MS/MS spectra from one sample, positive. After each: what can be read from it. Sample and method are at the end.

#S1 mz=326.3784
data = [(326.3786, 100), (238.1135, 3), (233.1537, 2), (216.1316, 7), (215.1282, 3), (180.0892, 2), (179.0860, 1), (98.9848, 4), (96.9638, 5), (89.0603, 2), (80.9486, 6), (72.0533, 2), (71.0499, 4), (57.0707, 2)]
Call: Best ion formula, uncertain: C22H48N+. A better scan would help confirm this. The spectrum may be mixed. Retention time: 1.4 min. CE 27.5.

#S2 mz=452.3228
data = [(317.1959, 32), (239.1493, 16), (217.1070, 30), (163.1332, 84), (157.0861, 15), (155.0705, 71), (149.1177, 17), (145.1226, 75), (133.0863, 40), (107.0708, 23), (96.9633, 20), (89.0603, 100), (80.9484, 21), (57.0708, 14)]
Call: Likely Bis[2-(2-butoxyethoxy)ethyl] hexandioate, CCCCOCCOCCOC(=O)CCCCC(=O)OCCOCCOCCCC (C22H42O8, [M+NH4]+). Retention time: 1.4 min. CE 27.5.
Peak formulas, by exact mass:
m/z 57.0708 C4H9+ (piece *CCCC)
m/z 89.0603 C4H9O2+
m/z 107.0708 C4H11O3+
m/z 133.0863 C6H13O3+
m/z 145.1226 C8H17O2+ (piece *CCOCCOCCCC)
m/z 155.0705 C8H11O3+
m/z 157.0861 C8H13O3+
m/z 163.1332 C8H19O3+ (piece *OCCOCCOCCCC)
m/z 239.1493 C10H23O6+
Structure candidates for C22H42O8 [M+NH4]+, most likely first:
Bis[2-(2-butoxyethoxy)ethyl] hexandioate, CCCCOCCOCCOC(=O)CCCCC(=O)OCCOCCOCCCC 0.71
none of these 0.29

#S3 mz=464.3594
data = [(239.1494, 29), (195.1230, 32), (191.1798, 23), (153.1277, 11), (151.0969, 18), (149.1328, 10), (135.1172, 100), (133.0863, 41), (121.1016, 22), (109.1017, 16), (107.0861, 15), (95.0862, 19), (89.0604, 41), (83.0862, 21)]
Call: Best ion formula, uncertain: C24H50NO7+. This spectrum alone may not be enough to confirm it. Retention time: 1.1 min. CE 27.5.
Peak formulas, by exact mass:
m/z 83.0862 C6H11+
m/z 95.0862 C7H11+
m/z 107.0861 C8H11+
m/z 109.1017 C8H13+
m/z 151.0969 C6H15O4+
m/z 153.1277 C10H17O+
m/z 191.1798 C14H23+
m/z 195.1230 C8H19O5+
m/z 239.1494 C10H23O6+
Structure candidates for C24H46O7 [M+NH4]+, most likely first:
Tetraethylene glycol di(2-ethylhexanoate), CCCCC(CC)C(=O)OCCOCCOCCOCCOC(=O)C(CC)CCCC 0.48
2-[2-[2-(2-octanoyloxyethoxy)ethoxy]ethoxy]ethyl octanoate, CCCCCCCC(=O)OCCOCCOCCOCCOC(=O)CCCCCCC 0.03
none of these 0.49

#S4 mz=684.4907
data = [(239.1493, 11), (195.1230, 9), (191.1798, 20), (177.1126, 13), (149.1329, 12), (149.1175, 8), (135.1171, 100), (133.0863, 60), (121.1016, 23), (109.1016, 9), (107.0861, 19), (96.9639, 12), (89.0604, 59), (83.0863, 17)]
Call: Likely formula C34H66O12 ([M+NH4]+, ion C34H70NO12+). Retention time: 1.5 min. CE 27.5.
Peak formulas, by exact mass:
m/z 83.0863 C6H11+
m/z 89.0604 C4H9O2+
m/z 107.0861 C8H11+
m/z 109.1016 C8H13+
m/z 133.0863 C6H13O3+
m/z 177.1126 C8H17O4+
m/z 191.1798 C14H23+
m/z 195.1230 C8H19O5+
m/z 239.1493 C10H23O6+
Structure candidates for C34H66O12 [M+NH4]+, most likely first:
CC(C)CC(C)(C#CC(C)(CC(C)C)OCCOCCOCCOCCOCCO)OCCOCCOCCOCCOCCO 0.35
none of these 0.65

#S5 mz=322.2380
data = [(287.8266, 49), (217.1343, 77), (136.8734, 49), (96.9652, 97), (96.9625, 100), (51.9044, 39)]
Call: Best ion formula, uncertain: C19H32NO3+. Some main peaks are unassigned, so the spectrum may be mixed. Retention time: 1.4 min. CE 27.5.

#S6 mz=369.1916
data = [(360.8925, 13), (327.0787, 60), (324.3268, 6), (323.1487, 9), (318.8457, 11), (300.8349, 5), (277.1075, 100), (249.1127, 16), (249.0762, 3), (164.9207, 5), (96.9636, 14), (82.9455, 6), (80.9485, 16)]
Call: Likely formula C19H28O7 ([M+H]+, ion C19H29O7+). Some main peaks are unassigned, so the spectrum may be mixed. The spectrum may be mixed. Retention time: 1.2 min. CE 27.5.

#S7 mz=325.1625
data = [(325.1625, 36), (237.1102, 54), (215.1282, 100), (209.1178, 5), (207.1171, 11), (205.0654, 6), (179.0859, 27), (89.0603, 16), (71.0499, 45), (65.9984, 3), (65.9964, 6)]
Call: Likely Tributyrin (C4:0), CCCC(=O)OCC(COC(=O)CCC)OC(=O)CCC (C15H26O6, [M+Na]+). Class: Glycerolipids. Retention time: 1.4 min. CE 27.5.
Peak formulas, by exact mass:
m/z 71.0499 C4H7O+ (piece *C(=O)CCC)
m/z 89.0603 C4H9O2+ (piece *OC(=O)CCC)
m/z 209.1178 C12H17O3+
m/z 215.1282 C11H19O4+
m/z 237.1102 C11H18NaO4+ (loss of C4H8O2)
m/z 325.1625 C15H26NaO6+ (precursor)
Structure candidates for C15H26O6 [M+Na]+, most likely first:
Tributyrin (C4:0), CCCC(=O)OCC(COC(=O)CCC)OC(=O)CCC 0.82
1,1-di(butanoyloxy)propyl butanoate, CCCC(=O)OC(CC)(OC(=O)CCC)OC(=O)CCC 0.04
2,3-bis(2-methylpropanoyloxy)propyl 2-methylpropanoate, CC(C)C(=O)OCC(COC(=O)C(C)C)OC(=O)C(C)C 0.03
none of these 0.11

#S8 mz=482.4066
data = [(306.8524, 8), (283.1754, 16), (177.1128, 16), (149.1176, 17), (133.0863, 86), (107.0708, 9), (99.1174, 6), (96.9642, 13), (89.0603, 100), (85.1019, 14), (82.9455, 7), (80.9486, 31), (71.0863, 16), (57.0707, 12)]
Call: Likely formula C25H52O7 ([M+NH4]+, ion C25H56NO7+). Retention time: 1.2 min. CE 27.5.
Peak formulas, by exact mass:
m/z 57.0707 C4H9+
m/z 71.0863 C5H11+
m/z 85.1019 C6H13+
m/z 99.1174 C7H15+
m/z 107.0708 C4H11O3+
Structure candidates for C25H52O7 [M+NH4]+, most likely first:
CCCCCCCCCCCCCOCCOCCOCCOCCOCCOCCO 0.23
CCCCCCCCCCCC(C)OCCOCCOCCOCCOCCOCCO (in silico) 0.06
none of these 0.71

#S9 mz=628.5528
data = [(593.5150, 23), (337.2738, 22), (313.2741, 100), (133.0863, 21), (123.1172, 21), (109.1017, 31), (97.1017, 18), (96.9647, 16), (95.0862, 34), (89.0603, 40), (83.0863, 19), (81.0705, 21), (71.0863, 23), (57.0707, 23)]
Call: Ion formula C37H74NO6+; adduct and structure open. Class: Glycerolipids. Retention time: 1.2 min. CE 27.5.
Peak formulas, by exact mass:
m/z 57.0707 C4H9+
m/z 71.0863 C5H11+
m/z 81.0705 C6H9+
m/z 83.0863 C6H11+
m/z 95.0862 C7H11+
m/z 97.1017 C7H13+
m/z 109.1017 C8H13+
m/z 593.5150 C37H69O5+ (loss of H2O + NH3)

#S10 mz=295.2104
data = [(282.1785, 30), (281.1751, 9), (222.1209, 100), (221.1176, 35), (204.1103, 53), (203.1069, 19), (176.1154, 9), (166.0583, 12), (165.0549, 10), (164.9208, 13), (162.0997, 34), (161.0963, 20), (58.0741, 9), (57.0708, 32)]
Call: Ion formula C17H28NO3+; adduct and structure open. The selected precursor is its M+1 isotope peak. The spectrum may be mixed. Retention time: 1.4 min. CE 27.5.

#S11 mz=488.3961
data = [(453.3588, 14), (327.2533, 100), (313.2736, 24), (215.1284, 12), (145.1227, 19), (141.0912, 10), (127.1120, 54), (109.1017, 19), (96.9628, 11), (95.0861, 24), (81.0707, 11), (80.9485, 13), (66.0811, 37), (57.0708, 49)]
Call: Ion formula C27H54NO6+; adduct and structure open. Class: Glycerolipids. Retention time: 1.4 min. CE 27.5.
Peak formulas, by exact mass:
m/z 57.0708 C4H9+
m/z 81.0707 C6H9+
m/z 95.0861 C7H11+
m/z 109.1017 C8H13+
m/z 127.1120 C8H15O+
m/z 141.0912 C8H13O2+
m/z 145.1227 C8H17O2+
m/z 215.1284 C11H19O4+
m/z 453.3588 C27H49O5+ (loss of H2O + NH3)

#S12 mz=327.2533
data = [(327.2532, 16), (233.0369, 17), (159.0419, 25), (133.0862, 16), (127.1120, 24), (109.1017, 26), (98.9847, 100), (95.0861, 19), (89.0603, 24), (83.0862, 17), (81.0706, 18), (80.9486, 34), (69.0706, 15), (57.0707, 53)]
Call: Best ion formula, uncertain: C19H35O4+. May be an in-source fragment. The spectrum may be mixed. Retention time: 1.4 min. CE 27.5.
Peak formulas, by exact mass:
m/z 57.0707 C4H9+
m/z 69.0706 C5H9+
m/z 81.0706 C6H9+
m/z 83.0862 C6H11+
m/z 95.0861 C7H11+
m/z 109.1017 C8H13+
m/z 127.1120 C8H15O+
m/z 327.2532 C19H35O4+ (precursor)

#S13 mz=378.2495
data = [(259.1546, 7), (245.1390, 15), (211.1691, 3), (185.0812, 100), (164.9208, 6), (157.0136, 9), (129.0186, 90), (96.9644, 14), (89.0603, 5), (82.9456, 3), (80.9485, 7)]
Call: Likely Tributyl citrate, CCCCOC(=O)CC(O)(CC(=O)OCCCC)C(=O)OCCCC (C18H32O7, [M+NH4]+). Class: Carboxylic acids and derivatives. Retention time: 1.3 min. CE 27.5.
Peak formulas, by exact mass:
m/z 89.0603 C4H9O2+
m/z 129.0186 C5H5O4+
m/z 157.0136 C6H5O5+
m/z 185.0812 C9H13O4+
m/z 245.1390 C12H21O5+ (piece *C(O)(CC(=O)OCCCC)C(=O)OCCCC)
m/z 259.1546 C13H23O5+
Structure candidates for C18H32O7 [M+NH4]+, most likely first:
Tributyl citrate, CCCCOC(=O)CC(O)(CC(=O)OCCCC)C(=O)OCCCC 0.72
tris(2-methylpropyl) 2-hydroxypropane-1,2,3-tricarboxylate, CC(C)COC(=O)CC(O)(CC(=O)OCC(C)C)C(=O)OCC(C)C 0.05
dibutyl 2-(1-butylperoxyethenyl)-2-hydroxybutanedioate, C=C(OOCCCC)C(O)(CC(=O)OCCCC)C(=O)OCCCC 0.03
none of these 0.20

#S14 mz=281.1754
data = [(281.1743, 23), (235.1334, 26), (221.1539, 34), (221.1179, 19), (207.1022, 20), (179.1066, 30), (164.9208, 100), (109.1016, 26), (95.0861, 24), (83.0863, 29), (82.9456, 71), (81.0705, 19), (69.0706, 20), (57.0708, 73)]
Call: Likely formula C16H24O4 ([M+H]+, ion C16H25O4+). The spectrum may be mixed. Retention time: 1.2 min. CE 27.5.
Peak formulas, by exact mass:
m/z 57.0708 C4H9+
m/z 69.0706 C5H9+
m/z 81.0705 C6H9+
m/z 83.0863 C6H11+
m/z 95.0861 C7H11+
m/z 109.1016 C8H13+
m/z 179.1066 C11H15O2+
m/z 207.1022 C12H15O3+ (loss of C4H10O)
m/z 221.1179 C13H17O3+ (loss of C3H8O)
m/z 221.1539 C14H21O2+ (loss of C2H4O2)
m/z 235.1334 C14H19O3+ (loss of C2H6O)
m/z 281.1743 C16H25O4+ (precursor)

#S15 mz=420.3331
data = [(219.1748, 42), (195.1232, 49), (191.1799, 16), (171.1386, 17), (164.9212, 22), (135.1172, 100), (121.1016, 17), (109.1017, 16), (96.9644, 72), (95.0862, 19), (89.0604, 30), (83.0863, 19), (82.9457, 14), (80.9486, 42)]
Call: Likely formula C22H42O6 ([M+NH4]+, ion C22H46NO6+). A better scan would help confirm this. Retention time: 1.1 min. CE 27.5.
Peak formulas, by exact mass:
m/z 83.0863 C6H11+
m/z 95.0862 C7H11+
m/z 109.1017 C8H13+
m/z 171.1386 C10H19O2+
m/z 191.1799 C14H23+
m/z 195.1232 C8H19O5+
m/z 219.1748 C15H23O+

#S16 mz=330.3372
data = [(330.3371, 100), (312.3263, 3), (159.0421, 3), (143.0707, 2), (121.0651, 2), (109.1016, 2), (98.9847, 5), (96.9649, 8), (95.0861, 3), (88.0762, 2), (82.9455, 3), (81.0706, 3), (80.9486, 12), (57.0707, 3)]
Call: Ion formula C20H44NO2+; adduct and structure open. A better scan would help confirm this. The spectrum may be mixed. Retention time: 1.2 min. CE 27.5.

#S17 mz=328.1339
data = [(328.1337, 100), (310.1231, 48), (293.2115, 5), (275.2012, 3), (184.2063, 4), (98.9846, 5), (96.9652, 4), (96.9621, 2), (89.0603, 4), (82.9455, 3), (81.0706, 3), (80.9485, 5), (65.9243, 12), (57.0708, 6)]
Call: Tentative formulas, best first: C22H18NO2+, score 0.87. Top candidate: [M+H]+ of C22H17NO2. Assuming C22H18NO2+: assigned ions: 310.1231 C22H16NO+, 81.0706 C6H9+, 57.0708 C4H9+. Precursor loses H2O to 310.1231. The spectrum may be mixed. Retention time: 1.2 min. CE 27.5.

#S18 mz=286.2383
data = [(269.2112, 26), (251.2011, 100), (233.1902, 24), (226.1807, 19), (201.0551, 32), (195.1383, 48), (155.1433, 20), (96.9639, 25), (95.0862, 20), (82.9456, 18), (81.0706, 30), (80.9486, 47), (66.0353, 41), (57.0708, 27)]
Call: Likely formula C16H28O3 ([M+NH4]+, ion C16H32NO3+). The spectrum may be mixed. Retention time: 1.2 min. CE 27.5.
Peak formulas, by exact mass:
m/z 57.0708 C4H9+
m/z 81.0706 C6H9+
m/z 95.0862 C7H11+
m/z 155.1433 C10H19O+
m/z 226.1807 C13H24NO2+ (loss of C3H8O)
m/z 233.1902 C16H25O+ (loss of 2 H2O + NH3)
m/z 251.2011 C16H27O2+ (loss of H2O + NH3)

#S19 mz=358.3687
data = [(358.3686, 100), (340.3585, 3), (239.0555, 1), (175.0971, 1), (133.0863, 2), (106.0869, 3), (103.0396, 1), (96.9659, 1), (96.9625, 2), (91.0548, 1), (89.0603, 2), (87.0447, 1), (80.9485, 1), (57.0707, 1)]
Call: Ion formula C22H48NO2+; adduct and structure open. The spectrum may be mixed. Retention time: 1.1 min. CE 27.5.

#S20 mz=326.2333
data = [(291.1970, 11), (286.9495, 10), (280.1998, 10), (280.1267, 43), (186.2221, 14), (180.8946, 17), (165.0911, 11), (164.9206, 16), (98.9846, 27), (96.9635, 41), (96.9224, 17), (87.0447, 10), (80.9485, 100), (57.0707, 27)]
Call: Best ion formula, uncertain: C18H32NO4+. A better scan would help confirm this. The spectrum may be mixed. Retention time: 1.2 min. CE 27.5.

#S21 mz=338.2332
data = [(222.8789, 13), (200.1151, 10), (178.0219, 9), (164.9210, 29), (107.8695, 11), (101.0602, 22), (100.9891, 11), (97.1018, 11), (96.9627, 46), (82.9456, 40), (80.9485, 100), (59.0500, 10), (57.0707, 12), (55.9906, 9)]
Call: Ion formula C19H32NO4+; adduct and structure open. Another ion of the same compound would help confirm this. Some main peaks are unassigned, so the spectrum may be mixed. Retention time: 1.2 min. CE 27.5.

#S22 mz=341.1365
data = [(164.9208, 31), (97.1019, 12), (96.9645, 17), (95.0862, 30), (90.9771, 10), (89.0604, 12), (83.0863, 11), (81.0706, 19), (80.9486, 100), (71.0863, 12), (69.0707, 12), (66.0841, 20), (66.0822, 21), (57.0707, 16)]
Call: Ion formula C15H26KO6+; adduct and structure open. Another ion of the same compound would help confirm this. Some main peaks are unassigned, so the spectrum may be mixed. Retention time: 1.4 min. CE 27.5.

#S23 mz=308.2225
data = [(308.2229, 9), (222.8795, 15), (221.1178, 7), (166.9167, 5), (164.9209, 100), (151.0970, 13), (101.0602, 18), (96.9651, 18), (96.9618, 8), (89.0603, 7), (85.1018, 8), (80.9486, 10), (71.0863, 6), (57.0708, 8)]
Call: Ion formula C18H30NO3+; adduct and structure open. Another ion of the same compound would help confirm this. Some main peaks are unassigned, so the spectrum may be mixed. Retention time: 1.4 min. CE 27.5.

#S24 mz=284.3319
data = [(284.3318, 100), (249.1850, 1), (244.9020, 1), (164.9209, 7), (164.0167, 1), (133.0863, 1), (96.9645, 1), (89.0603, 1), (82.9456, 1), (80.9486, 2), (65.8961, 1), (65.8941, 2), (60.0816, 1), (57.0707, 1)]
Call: Best ion formula, uncertain: C19H42N+. Retention time: 1.1 min. CE 27.5.

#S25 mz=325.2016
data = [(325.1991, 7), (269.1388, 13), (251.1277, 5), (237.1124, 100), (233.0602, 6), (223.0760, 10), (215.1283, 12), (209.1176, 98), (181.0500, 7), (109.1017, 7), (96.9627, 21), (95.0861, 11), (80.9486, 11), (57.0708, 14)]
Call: Best ion formula, uncertain: C18H29O5+. A better scan would help confirm this. Retention time: 1.3 min. CE 27.5.
Peak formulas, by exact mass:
m/z 57.0708 C4H9+
m/z 95.0861 C7H11+
m/z 109.1017 C8H13+
m/z 181.0500 C9H9O4+
m/z 209.1176 C12H17O3+
m/z 215.1283 C11H19O4+
m/z 237.1124 C13H17O4+ (loss of C5H12O)
m/z 269.1388 C14H21O5+ (loss of C4H8)
m/z 325.1991 C18H29O5+ (precursor)
Structure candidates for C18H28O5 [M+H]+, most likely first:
Hymeglusin, CC(=CC(=O)O)C=C(C)CC(C)CCCCC1OC(=O)C1CO 0.11
none of these 0.89

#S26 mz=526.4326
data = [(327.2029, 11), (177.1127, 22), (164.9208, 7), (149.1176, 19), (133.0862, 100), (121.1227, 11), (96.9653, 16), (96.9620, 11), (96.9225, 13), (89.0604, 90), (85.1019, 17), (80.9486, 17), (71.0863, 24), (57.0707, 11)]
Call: Tentatively CCCCCCCCCCCCCOCCOCCOCCOCCOCCOCCOCCO or a related isomer (C27H56O8, [M+NH4]+). Class: Organooxygen compounds. Retention time: 1.2 min. CE 27.5.
Peak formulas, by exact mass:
m/z 57.0707 C4H9+
m/z 71.0863 C5H11+
m/z 85.1019 C6H13+
m/z 327.2029 C14H31O8+
Structure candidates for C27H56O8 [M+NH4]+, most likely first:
CCCCCCCCCCCCCOCCOCCOCCOCCOCCOCCOCCO 0.68
CC(C)CCCCCCCCCCOCCOCCOCCOCCOCCOCCOCCO 0.04
none of these 0.28

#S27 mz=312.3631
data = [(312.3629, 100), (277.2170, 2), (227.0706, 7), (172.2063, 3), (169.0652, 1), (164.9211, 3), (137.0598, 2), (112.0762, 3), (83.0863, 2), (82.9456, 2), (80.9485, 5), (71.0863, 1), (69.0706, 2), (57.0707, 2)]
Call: Best ion formula, uncertain: C21H46N+. A better scan would help confirm this. Retention time: 1.1 min. CE 27.5.

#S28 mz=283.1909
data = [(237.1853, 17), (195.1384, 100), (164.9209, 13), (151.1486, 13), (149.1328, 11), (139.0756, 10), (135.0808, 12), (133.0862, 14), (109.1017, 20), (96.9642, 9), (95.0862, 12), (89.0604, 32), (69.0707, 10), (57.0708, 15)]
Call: Likely formula C16H26O4 ([M+H]+, ion C16H27O4+). The spectrum may be mixed. Retention time: 1.3 min. CE 27.5.
Peak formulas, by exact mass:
m/z 57.0708 C4H9+
m/z 69.0707 C5H9+
m/z 95.0862 C7H11+
m/z 109.1017 C8H13+
m/z 135.0808 C9H11O+
m/z 139.0756 C8H11O2+
m/z 151.1486 C11H19+
m/z 195.1384 C12H19O2+ (loss of C4H8O2)
m/z 237.1853 C15H25O2+ (loss of CH2O2)

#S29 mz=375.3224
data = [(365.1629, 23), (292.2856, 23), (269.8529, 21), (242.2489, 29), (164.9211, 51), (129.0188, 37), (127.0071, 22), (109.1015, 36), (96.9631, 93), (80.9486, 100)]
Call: Best ion formula, uncertain: C20H43N2O4+. Another ion of the same compound would help confirm this. Some main peaks are unassigned, so the spectrum may be mixed. Retention time: 1.1 min. CE 27.5.

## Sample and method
Source: Homo sapiens
MS platform: Thermo Q Exactive Orbitrap
Preparation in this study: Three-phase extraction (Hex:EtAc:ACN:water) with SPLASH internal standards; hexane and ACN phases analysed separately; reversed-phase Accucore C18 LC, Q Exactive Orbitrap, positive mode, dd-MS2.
Extract: hexane phase (neutral lipids)
Material: adipose tissue
Clinical group: healthy
This injection: sample source: Gluteal WAT; chromatography: Reversed phase; Thermo Accucore C18 (150 x 2.1mm,2.6um)
Dataset: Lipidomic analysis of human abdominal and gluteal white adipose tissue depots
